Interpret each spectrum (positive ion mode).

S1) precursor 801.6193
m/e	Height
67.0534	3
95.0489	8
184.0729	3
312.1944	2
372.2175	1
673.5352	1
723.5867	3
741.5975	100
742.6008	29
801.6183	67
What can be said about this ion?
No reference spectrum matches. No confident formula. Mass differences fit C2H4O2 to 741.5975. Low-mass fragments fit 95.0489 C6H7O+. Observed at 463 s.

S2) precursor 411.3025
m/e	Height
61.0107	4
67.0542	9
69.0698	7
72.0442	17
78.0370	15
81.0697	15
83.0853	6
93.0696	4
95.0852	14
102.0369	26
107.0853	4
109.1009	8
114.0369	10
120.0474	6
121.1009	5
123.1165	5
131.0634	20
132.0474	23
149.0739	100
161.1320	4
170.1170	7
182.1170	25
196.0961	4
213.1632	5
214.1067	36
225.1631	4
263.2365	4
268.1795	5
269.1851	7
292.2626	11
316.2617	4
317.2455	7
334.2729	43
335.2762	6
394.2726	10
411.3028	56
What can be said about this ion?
C23H43N2O2S+; most likely C23H42N2O2S as [M+H]+. No structure assigned. Observed at 466 s.
Peak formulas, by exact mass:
  411.3028: C23H43N2O2S+ precursor
  334.2729: C21H36NO2+ (C2H7NS lost)
  317.2455: C21H33O2+ (C2H10N2S lost)
  316.2617: C21H34NO+ (C2H9NOS lost)
  292.2626: C19H34NO+
  263.2365: C18H31O+
  225.1631: C17H21+
  213.1632: C16H21+
  182.1170: C10H16NO2+
  170.1170: C9H16NO2+
  149.0739: C5H13N2OS+
  132.0474: C5H10NOS+
  131.0634: C5H11N2S+
  123.1165: C9H15+
  121.1009: C9H13+
  120.0474: C4H10NOS+
  114.0369: C5H8NS+
  109.1009: C8H13+
  107.0853: C8H11+
  102.0369: C4H8NS+
  95.0852: C7H11+
  93.0696: C7H9+
  83.0853: C6H11+
  81.0697: C6H9+
  78.0370: C2H8NS+
  72.0442: C3H6NO+
  69.0698: C5H9+
  67.0542: C5H7+
Structure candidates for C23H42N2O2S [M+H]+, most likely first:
  CCCCCC=CCC=CCCCCCCCC(=O)NCCC(=O)NCCS (in silico) (0.22)
  other (0.78)

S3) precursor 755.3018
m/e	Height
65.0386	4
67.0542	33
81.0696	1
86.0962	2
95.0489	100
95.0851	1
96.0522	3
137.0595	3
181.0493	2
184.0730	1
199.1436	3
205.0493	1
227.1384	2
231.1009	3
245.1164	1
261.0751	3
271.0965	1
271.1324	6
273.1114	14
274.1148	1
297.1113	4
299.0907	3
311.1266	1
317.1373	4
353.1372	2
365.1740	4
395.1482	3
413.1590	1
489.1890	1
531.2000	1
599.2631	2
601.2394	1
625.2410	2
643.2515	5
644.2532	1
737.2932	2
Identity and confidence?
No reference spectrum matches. Ranked ion formulas (unconfirmed): C43H47O12+ (90% of fragment height); C26H51N4O21+ (96% of fragment height); C38H47N2O14+ (93% of fragment height). Top candidate: [M+H]+ of C43H46O12. Assuming C43H47O12+: assigned ions: 643.2515 C37H39O10+, 317.1373 C18H21O5+, 273.1114 C16H17O4+, 271.1324 C17H19O3+, 95.0489 C6H7O+, 67.0542 C5H7+. Observed at 472 s.

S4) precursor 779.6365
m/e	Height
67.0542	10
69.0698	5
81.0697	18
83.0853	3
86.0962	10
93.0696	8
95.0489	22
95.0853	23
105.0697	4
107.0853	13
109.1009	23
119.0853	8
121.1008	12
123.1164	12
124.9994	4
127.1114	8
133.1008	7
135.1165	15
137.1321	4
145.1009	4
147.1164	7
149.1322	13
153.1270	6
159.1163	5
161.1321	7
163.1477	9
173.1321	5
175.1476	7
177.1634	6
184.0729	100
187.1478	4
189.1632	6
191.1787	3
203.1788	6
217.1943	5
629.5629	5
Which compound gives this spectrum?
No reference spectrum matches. No confident formula. Low-mass fragments fit 163.1477 C12H19+, 161.1321 C12H17+, 153.1270 C10H17O+, 149.1322 C11H17+, 147.1164 C11H15+, 135.1165 C10H15+, 133.1008 C10H13+, 127.1114 C8H15O+, 123.1164 C9H15+, 121.1008 C9H13+, 119.0853 C9H11+, 109.1009 C8H13+, 107.0853 C8H11+, 95.0853 C7H11+, 95.0489 C6H7O+, 93.0696 C7H9+, 86.0962 C5H12N+, 81.0697 C6H9+, 67.0542 C5H7+. Observed at 465 s.

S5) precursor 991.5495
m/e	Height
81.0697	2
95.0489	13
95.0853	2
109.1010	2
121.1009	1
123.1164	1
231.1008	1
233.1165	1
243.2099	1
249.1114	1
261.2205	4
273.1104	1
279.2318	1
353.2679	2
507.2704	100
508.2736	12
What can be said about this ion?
Likely CCCc1ccc(C2OC(C(O)CO)C3OC(c4ccc(CCC)cc4)OC(CCC)C3O2)cc1 (C29H40O6, [2M+Na]+). This ion alone may not settle the call. Observed at 460 s.
Peak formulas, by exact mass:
  507.2704: C29H40NaO6+
  261.2205: C18H29O+
  95.0489: C6H7O+

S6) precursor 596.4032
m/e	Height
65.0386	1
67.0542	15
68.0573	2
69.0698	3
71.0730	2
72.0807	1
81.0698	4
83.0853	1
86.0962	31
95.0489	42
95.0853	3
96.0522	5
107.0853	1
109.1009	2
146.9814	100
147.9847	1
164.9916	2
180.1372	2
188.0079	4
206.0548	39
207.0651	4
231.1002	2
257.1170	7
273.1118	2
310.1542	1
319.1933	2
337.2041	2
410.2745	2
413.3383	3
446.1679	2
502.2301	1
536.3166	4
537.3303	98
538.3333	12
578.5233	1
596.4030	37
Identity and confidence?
Tentative composition C31H60NNaO6P+. This ion alone may not settle the call. Observed at 461 s.
Peak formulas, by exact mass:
  596.4030: C31H60NNaO6P+ precursor
  537.3303: C28H51NaO6P+ (C3H9N lost)
  257.1170: C16H17O3+
  206.0548: C5H14NNaO4P+
  146.9814: C2H5NaO4P+
  95.0489: C6H7O+
  86.0962: C5H12N+
  67.0542: C5H7+

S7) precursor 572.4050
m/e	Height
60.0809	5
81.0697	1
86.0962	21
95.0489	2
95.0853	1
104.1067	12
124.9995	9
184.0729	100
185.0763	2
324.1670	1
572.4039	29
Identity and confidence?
Tentatively the lipid LPC 23:2 or its isomer PC O-23:2 (C31H60NO7P, [M+H-H2O]+). Observed at 483 s.
Peak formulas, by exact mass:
  572.4039: C31H59NO6P+ precursor
  184.0729: C5H15NO4P+
  124.9995: C2H6O4P+
  104.1067: C5H14NO+
  86.0962: C5H12N+
  60.0809: C3H10N+

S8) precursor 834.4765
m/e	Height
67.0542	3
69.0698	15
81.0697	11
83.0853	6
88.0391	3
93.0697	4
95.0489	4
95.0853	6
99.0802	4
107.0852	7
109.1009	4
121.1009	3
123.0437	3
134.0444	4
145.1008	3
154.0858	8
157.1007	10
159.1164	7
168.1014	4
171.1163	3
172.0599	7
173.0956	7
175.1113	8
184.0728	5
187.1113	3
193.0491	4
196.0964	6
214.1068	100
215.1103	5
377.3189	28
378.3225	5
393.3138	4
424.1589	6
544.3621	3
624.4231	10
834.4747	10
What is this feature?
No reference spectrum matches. No confident formula. Low-mass fragments fit 159.1164 C12H15+, 157.1007 C12H13+, 154.0858 C8H12NO2+, 107.0852 C8H11+, 95.0853 C7H11+, 83.0853 C6H11+, 81.0697 C6H9+, 69.0698 C5H9+. Observed at 480 s.

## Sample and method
Source given for the study: Alternaria
Acquired on: Q Exactive
This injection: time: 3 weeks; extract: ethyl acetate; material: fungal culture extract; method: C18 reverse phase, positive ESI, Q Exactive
Data set: Chemical and Genetic Fungal Diversity
Keywords: LCMS, ALTERNARIA
